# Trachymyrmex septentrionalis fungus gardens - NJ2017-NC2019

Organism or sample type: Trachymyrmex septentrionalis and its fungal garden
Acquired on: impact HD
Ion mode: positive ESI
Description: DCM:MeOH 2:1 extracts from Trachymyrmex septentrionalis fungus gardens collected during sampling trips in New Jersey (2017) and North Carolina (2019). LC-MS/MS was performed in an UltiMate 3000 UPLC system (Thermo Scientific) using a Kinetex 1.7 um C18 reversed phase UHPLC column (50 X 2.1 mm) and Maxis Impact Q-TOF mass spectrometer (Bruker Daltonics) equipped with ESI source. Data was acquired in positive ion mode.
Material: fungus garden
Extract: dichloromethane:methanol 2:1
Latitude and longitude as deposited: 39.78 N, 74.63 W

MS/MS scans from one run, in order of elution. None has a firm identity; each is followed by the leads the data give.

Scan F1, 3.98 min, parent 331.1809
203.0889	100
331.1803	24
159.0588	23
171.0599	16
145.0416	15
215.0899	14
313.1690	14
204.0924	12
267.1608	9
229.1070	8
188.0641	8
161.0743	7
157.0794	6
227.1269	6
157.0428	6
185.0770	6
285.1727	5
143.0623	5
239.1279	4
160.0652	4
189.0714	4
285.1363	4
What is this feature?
Ranked ion formulas (unconfirmed): C14H27N4O3S+, score 0.45. Mass differences fit H2O to 313.1690.

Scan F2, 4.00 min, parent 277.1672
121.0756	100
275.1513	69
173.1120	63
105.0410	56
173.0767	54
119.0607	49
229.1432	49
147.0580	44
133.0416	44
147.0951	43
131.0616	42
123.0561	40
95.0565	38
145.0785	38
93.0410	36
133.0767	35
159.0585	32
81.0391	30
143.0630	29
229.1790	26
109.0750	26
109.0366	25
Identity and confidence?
Small ions: 121.0756 C7H9N2+, 119.0607 C7H7N2+.

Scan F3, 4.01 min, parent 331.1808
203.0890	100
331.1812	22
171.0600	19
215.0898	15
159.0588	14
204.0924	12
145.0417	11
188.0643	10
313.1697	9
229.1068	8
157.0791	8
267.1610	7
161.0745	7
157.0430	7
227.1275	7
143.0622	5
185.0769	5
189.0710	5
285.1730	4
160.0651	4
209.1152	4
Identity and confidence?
Ranked ion formulas (unconfirmed): C14H27N4O3S+, score 0.15.

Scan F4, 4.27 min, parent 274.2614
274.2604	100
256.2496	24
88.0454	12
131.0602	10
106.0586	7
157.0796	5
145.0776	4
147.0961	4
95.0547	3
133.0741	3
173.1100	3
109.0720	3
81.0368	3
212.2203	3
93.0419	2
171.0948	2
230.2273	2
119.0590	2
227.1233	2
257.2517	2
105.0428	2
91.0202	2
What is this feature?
Mass differences fit H2O to 256.2496.

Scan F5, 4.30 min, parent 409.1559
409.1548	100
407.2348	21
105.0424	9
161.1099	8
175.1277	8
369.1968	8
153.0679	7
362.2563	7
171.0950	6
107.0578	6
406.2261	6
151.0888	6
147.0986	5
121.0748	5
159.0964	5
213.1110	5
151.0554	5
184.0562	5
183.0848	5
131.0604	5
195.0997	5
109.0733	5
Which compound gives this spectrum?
Small ions: 131.0604 C8H7N2+.

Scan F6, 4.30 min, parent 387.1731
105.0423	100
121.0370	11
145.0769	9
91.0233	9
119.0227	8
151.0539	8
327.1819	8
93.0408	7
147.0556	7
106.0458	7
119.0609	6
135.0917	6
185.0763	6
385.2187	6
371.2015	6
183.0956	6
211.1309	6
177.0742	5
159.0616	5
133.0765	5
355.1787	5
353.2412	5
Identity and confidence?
Small ions: 135.0917 C8H11N2+, 119.0609 C7H7N2+.

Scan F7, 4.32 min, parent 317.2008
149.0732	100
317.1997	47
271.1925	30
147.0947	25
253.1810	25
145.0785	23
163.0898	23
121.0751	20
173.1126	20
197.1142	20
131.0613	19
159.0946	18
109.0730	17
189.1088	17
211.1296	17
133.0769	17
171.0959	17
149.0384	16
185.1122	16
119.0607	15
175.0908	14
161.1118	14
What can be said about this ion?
Small ions: 119.0607 C7H7N2+.

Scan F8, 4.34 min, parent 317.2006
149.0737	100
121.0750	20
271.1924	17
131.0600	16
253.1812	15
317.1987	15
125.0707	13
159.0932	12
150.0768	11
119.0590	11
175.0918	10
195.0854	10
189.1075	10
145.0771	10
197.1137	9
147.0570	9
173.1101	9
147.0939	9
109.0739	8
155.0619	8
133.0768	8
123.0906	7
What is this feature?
Small ions: 131.0600 C8H7N2+, 125.0707 C6H9N2O+.
